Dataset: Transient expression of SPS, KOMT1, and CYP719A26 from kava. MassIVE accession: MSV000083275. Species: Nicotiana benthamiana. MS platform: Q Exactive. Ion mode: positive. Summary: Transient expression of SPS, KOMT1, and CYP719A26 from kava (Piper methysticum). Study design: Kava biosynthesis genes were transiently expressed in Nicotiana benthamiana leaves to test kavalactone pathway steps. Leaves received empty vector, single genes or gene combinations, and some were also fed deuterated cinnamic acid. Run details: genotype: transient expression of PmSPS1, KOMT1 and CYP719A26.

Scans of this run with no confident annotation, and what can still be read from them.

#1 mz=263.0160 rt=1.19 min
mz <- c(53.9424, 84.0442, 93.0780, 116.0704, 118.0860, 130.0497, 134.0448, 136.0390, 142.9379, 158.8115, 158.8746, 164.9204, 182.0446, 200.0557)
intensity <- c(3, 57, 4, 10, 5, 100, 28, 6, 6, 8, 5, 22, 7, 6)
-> Composition C7H12KO8+; not identified further. Another ion of the same compound would help confirm this. Some main peaks are unassigned, so the spectrum may be mixed.

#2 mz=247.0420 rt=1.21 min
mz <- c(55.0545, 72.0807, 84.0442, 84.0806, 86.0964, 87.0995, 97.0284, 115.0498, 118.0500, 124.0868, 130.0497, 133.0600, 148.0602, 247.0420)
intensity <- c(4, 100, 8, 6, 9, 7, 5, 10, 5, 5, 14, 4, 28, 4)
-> Composition C7H12NaO8+; not identified further. A better scan would help confirm this. Some main peaks are unassigned, so the spectrum may be mixed.

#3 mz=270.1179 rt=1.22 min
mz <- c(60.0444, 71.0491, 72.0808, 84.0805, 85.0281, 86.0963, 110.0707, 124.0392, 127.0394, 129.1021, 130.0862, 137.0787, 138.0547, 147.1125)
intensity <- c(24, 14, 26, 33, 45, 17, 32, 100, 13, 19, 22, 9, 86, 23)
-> Fragments with one fitting formula: 147.1125 C6H15N2O2+, 130.0862 C6H12NO2+, 129.1021 C6H13N2O+, 110.0707 C5H8N3+, 72.0808 C4H10N+, 71.0491 C4H7O+, 60.0444 C2H6NO+.

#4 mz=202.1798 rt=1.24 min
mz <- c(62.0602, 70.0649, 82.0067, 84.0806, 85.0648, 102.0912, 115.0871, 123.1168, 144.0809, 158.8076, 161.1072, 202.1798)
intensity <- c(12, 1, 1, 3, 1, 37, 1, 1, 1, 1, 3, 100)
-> Likely 4-Hydroxy-1-(2-hydroxyethyl)-2,2,6,6-tetramethylpiperidine, CC1(C)CC(O)CC(C)(C)N1CCO (C11H23NO2, [M+H]+). Class: Piperidines. Confidence 0.77.
Peaks: 62.0602 = C2H8NO+ (C9H16O lost) | 84.0806 = C5H10N+ tetrahydropyridinium (piperidine type) | 102.0912 = C5H12NO+ (C6H12O lost) | 202.1798 = C11H24NO2+ precursor
Candidates for C11H23NO2 [M+H]+, with the chance of each: 4-Hydroxy-1-(2-hydroxyethyl)-2,2,6,6-tetramethylpiperidine, CC1(C)CC(O)CC(C)(C)N1CCO 77% | 1-(2-hydroxyethyl)-2,2,5,6-tetramethylpiperidin-4-ol, CC1C(O)CC(C)(C)N(CCO)C1C 4% | 1-(2-hydroxyethyl)-2,2,5,5-tetramethylpiperidin-4-ol, CC1(C)CN(CCO)C(C)(C)CC1O 4% | other 15%

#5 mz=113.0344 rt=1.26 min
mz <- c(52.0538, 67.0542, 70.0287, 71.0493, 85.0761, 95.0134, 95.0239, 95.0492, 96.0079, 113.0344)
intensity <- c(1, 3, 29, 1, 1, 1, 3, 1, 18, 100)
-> Likely Uracil, O=c1cc[nH]c(=O)[nH]1 (C4H4N2O2, [M+H]+). Class: Diazines. Confidence 0.81.
Peaks: 70.0287 = C3H4NO+ (HNCO lost) | 95.0239 = C4H3N2O+ (H2O lost) | 96.0079 = C4H2NO2+ (NH3 lost) | 113.0344 = C4H5N2O2+ precursor
Candidates for C4H4N2O2 [M+H]+, with the chance of each: Uracil, O=c1cc[nH]c(=O)[nH]1 81% | other 19%

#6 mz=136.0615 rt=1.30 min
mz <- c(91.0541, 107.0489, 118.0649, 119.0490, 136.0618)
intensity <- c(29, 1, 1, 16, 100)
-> Composition C5H6N5+; not identified further.

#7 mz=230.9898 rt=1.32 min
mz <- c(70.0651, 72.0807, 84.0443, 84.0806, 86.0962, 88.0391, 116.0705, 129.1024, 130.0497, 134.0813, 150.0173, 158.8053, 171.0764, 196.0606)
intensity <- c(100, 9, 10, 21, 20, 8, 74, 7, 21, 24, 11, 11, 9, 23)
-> Unknown.

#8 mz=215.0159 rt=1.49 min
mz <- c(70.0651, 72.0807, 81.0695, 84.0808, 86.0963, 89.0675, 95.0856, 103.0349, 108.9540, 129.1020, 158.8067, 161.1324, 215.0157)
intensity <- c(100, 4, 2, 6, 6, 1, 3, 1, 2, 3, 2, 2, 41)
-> No annotation.

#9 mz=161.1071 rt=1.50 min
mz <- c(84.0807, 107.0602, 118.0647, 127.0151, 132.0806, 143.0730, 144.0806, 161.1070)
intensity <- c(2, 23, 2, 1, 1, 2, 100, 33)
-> Likely Anatabine, C1=CCC(c2cccnc2)NC1 (C10H12N2, [M+H]+). Confidence 0.90.
Peaks: 107.0602 = C6H7N2+ (C4H6 lost) | 144.0806 = C10H10N+ (NH3 lost) | 161.1070 = C10H13N2+ precursor
Candidates for C10H12N2 [M+H]+, with the chance of each: Anatabine, C1=CCC(c2cccnc2)NC1 90% | other 10%

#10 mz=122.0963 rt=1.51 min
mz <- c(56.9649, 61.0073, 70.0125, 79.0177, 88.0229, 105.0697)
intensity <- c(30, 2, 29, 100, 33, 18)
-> Best ion formula, uncertain: C8H12N+. The call may need more than this one scan. Some main peaks are unassigned, so the spectrum may be mixed.

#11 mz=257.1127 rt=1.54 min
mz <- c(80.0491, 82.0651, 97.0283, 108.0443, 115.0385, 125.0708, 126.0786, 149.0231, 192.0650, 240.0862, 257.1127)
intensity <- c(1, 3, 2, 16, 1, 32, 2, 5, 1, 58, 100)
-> Tentatively 1-(beta-Ribofuranosyl)-1,4-dihydronicotinamide, NC(=O)C1=CN(C2OC(CO)C(O)C2O)C=CC1 (C11H16N2O5, [M+H]+). Confidence 0.59.
Peaks: 82.0651 = C5H8N+ (C6H9NO5 lost) | 108.0443 = C6H6NO+ (C5H11NO4 lost) | 125.0708 = C6H9N2O+ (C5H8O4 lost) | 149.0231 = C8H5O3+ (C3H12N2O2 lost) | 240.0862 = C11H14NO5+ (NH3 lost) | 257.1127 = C11H17N2O5+ precursor
Candidates for C11H16N2O5 [M+H]+, with the chance of each: 1-(beta-Ribofuranosyl)-1,4-dihydronicotinamide, NC(=O)C1=CN(C2OC(CO)C(O)C2O)C=CC1 59% | NC(=O)C1=CN(C2(O)COC(CO)C2O)C=CC1 3% | other 38%

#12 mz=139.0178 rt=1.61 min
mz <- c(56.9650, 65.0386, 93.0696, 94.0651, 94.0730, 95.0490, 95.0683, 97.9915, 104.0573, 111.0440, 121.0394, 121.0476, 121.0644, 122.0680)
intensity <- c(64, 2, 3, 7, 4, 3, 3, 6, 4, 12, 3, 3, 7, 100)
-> Reads as calcium adduct ion (CaC4H7N2O+). Confidence 0.54.

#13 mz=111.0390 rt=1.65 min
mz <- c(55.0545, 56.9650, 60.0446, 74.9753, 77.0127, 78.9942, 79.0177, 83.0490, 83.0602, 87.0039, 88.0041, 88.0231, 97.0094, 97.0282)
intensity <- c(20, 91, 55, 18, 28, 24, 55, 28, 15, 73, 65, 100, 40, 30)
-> Fragments with one fitting formula: 60.0446 C2H6NO+.

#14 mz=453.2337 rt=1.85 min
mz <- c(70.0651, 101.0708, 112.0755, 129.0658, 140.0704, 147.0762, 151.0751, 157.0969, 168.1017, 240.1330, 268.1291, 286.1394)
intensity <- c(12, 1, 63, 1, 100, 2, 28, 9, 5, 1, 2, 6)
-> Ranked ion formulas (unconfirmed): C21H33N4O7+ (score 0.60, explains 97%). If right, neutral C21H32N4O7, [M+H]+. If C21H33N4O7+: peaks explained: 286.1394 C12H20N3O5+, 168.1017 C9H14NO2+, 157.0969 C7H13N2O2+, 151.0751 C9H11O2+, 140.0704 C7H10NO2+, 112.0755 C6H10NO+, 70.0651 C4H8N+.

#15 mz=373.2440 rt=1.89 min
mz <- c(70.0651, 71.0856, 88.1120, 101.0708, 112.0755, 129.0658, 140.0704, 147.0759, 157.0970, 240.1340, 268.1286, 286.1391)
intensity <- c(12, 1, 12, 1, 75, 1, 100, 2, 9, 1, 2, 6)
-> Ranked ion formulas (unconfirmed): C17H33N4O5+ (score 0.80, explains 97%). If right, neutral C17H32N4O5, [M+H]+. If C17H33N4O5+: fragments: 286.1391 C12H20N3O5+, 157.0970 C7H13N2O2+, 140.0704 C7H10NO2+, 112.0755 C6H10NO+, 88.1120 C5H14N+, 70.0651 C4H8N+.
